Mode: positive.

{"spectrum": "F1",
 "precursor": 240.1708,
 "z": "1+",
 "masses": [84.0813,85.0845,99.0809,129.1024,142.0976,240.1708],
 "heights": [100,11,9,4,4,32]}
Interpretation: Small ions: 99.0809 C6H11O+, 84.0813 C5H10N+. Commonly read as 84.0813 (lysine or pipecolate immonium), though other structures fit. RT 116 s.

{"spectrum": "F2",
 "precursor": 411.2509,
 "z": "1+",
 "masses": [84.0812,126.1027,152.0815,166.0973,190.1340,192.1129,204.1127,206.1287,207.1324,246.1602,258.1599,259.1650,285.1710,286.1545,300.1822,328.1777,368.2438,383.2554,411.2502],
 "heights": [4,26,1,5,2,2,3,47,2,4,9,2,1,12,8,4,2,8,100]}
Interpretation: The ion at 206.1287 would be the monomer if this is a proton-bound dimer. Small ions: 166.0973 C8H12N3O+, 84.0812 C5H10N+. RT 117 s.

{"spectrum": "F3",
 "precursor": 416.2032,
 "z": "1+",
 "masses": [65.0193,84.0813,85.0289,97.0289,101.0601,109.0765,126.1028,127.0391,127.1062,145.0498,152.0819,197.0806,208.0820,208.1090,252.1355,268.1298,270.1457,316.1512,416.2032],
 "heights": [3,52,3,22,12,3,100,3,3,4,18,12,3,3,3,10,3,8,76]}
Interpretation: Small ions: 152.0819 C7H10N3O+, 101.0601 C5H9O2+, 97.0289 C5H5O2+, 84.0813 C5H10N+. Commonly read as 84.0813 (lysine or pipecolate immonium), though other structures fit. RT 118 s.

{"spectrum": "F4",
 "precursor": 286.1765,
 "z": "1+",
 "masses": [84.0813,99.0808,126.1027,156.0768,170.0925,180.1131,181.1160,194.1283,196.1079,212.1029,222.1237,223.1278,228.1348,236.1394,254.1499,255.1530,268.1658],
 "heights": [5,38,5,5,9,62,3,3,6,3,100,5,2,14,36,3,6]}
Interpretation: Small ions: 170.0925 C7H12N3O2+, 99.0808 C6H11O+, 84.0813 C5H10N+. RT 118 s.

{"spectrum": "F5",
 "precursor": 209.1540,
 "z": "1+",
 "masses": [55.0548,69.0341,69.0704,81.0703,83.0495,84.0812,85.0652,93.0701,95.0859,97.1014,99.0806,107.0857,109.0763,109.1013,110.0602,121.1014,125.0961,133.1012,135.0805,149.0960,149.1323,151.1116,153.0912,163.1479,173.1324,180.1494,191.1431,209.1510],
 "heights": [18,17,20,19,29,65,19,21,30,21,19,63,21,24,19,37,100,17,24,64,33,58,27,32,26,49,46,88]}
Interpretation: Small ions: 163.1479 C12H19+, 149.1323 C11H17+, 135.0805 C9H11O+, 133.1012 C10H13+, 125.0961 C8H13O+, 121.1014 C9H13+, 109.1013 C8H13+, 107.0857 C8H11+, 99.0806 C6H11O+, 97.1014 C7H13+, 95.0859 C7H11+, 93.0701 C7H9+, 85.0652 C5H9O+, 83.0495 C5H7O+, 81.0703 C6H9+, 69.0704 C5H9+, 69.0341 C4H5O+, 55.0548 C4H7+. RT 118 s.

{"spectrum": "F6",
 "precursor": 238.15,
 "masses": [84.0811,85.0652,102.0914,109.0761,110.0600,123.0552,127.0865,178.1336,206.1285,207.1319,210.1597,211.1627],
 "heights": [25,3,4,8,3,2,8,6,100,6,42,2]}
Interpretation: No annotation. RT 120 s.

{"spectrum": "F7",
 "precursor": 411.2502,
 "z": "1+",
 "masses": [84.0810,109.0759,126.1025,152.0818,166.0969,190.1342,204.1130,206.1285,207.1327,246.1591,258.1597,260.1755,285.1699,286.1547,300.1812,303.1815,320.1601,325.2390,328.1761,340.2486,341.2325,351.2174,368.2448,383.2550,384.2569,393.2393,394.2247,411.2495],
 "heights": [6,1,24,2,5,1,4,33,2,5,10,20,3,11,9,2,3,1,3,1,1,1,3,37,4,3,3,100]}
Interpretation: The ion at 206.1285 would be the monomer if this is a proton-bound dimer. Small ions: 166.0969 C8H12N3O+, 152.0818 C7H10N3O+, 84.0810 C5H10N+. Commonly read as 84.0810 (lysine or pipecolate immonium), though other structures fit. RT 120 s.

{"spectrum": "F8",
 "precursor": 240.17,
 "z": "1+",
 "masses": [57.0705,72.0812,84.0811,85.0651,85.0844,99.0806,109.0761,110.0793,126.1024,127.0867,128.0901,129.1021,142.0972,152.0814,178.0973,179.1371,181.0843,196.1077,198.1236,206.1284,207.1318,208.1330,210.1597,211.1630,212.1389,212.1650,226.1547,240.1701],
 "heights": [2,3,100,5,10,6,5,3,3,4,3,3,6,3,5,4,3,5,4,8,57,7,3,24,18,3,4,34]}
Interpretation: Small ions: 142.0972 C6H12N3O+, 99.0806 C6H11O+, 84.0811 C5H10N+. Commonly read as 84.0811 (lysine or pipecolate immonium), though other structures fit. RT 120 s.

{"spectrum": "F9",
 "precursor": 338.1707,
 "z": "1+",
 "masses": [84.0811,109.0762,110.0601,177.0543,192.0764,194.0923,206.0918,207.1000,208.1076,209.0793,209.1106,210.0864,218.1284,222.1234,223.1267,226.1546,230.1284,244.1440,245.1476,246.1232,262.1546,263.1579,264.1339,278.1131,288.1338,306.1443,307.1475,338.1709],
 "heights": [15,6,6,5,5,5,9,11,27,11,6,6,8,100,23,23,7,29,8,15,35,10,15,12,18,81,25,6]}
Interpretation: Small ions: 110.0601 C6H8NO+, 109.0762 C6H9N2+, 84.0811 C5H10N+. RT 124 s.

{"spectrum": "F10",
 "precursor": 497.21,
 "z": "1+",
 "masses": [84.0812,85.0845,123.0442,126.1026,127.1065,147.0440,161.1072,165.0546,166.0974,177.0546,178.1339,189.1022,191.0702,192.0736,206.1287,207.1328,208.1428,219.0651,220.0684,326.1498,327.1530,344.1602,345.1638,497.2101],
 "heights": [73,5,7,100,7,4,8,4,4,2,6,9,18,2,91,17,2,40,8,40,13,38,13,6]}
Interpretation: Small ions: 161.1072 C10H13N2+, 123.0442 C7H7O2+, 84.0812 C5H10N+. Commonly read as 84.0812 (lysine or pipecolate immonium), though other structures fit. RT 125 s.

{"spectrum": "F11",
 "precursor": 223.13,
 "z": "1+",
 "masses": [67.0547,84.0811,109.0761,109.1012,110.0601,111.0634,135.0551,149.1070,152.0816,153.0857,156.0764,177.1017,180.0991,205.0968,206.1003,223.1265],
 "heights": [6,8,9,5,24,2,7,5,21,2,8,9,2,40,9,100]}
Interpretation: Small ions: 156.0764 C6H10N3O2+, 152.0816 C7H10N3O+, 149.1070 C9H13N2+, 109.1012 C8H13+, 84.0811 C5H10N+, 67.0547 C5H7+. Commonly read as 84.0811 (lysine or pipecolate immonium), though other structures fit. RT 125 s.

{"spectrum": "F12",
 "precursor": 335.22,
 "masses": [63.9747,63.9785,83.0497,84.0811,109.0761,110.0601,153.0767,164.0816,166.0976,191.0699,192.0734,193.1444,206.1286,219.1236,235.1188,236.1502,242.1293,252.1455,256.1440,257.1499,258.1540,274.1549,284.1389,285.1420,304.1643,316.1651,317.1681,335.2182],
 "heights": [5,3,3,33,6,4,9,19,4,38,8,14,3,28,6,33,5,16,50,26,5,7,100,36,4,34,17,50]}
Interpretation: Small ions: 109.0761 C6H9N2+, 84.0811 C5H10N+. Commonly read as 84.0811 (lysine or pipecolate immonium), though other structures fit. RT 126 s.

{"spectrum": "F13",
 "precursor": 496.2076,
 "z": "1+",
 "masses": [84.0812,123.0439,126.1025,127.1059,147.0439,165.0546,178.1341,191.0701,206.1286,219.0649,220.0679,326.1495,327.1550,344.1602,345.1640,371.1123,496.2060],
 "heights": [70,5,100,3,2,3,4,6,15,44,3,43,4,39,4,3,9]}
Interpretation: Small ions: 84.0812 C5H10N+. Commonly read as 84.0812 (lysine or pipecolate immonium), though other structures fit. RT 126 s.

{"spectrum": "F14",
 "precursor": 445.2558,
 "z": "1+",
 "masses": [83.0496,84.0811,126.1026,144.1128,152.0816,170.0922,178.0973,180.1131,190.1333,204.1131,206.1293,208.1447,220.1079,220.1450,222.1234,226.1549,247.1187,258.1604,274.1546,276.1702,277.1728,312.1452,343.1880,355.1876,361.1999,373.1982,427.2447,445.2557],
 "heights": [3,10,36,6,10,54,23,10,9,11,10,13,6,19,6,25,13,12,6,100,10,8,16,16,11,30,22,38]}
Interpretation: Small ions: 170.0922 C7H12N3O2+, 152.0816 C7H10N3O+, 144.1128 C6H14N3O+, 84.0811 C5H10N+. RT 127 s.

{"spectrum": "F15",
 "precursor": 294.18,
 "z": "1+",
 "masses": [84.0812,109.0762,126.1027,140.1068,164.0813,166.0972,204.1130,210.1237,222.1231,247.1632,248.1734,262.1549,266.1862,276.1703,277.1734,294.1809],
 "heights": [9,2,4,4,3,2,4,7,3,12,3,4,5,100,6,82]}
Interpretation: Small ions: 84.0812 C5H10N+. RT 127 s.

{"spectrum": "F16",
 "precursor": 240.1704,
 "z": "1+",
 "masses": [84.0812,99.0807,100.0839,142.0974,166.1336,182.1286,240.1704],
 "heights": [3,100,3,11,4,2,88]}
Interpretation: Small ions: 142.0974 C6H12N3O+, 99.0807 C6H11O+. RT 128 s.

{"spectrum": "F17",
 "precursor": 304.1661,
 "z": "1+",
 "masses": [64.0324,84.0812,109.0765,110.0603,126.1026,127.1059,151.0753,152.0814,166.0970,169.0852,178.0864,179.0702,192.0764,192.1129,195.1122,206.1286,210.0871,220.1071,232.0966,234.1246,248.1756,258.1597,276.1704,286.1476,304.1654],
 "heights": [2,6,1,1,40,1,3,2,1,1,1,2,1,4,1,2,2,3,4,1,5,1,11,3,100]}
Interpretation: Small ions: 84.0812 C5H10N+. RT 129 s.

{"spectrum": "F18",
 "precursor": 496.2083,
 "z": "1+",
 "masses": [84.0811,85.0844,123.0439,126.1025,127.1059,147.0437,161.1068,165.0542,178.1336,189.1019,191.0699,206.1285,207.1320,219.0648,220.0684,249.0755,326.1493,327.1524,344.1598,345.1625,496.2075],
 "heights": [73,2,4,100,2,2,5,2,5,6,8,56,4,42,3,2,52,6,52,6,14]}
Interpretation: Small ions: 84.0811 C5H10N+. Commonly read as 84.0811 (lysine or pipecolate immonium), though other structures fit. RT 130 s.

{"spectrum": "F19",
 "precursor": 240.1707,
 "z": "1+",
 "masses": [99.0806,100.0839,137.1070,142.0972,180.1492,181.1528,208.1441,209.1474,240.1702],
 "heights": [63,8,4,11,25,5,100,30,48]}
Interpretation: Small ions: 142.0972 C6H12N3O+, 99.0806 C6H11O+. RT 130 s.

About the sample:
Sample origin: Euphorbiaceae
MS platform: Q-Exactive Plus
Preparation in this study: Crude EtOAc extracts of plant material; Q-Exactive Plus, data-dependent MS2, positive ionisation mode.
Extract: ethyl acetate
Material: plant crude extract
Setting: New Caledonia
Method: Q-Exactive Plus, ddMS2, positive mode
Project: New Caledonian Euphorbiaceae part1
Repository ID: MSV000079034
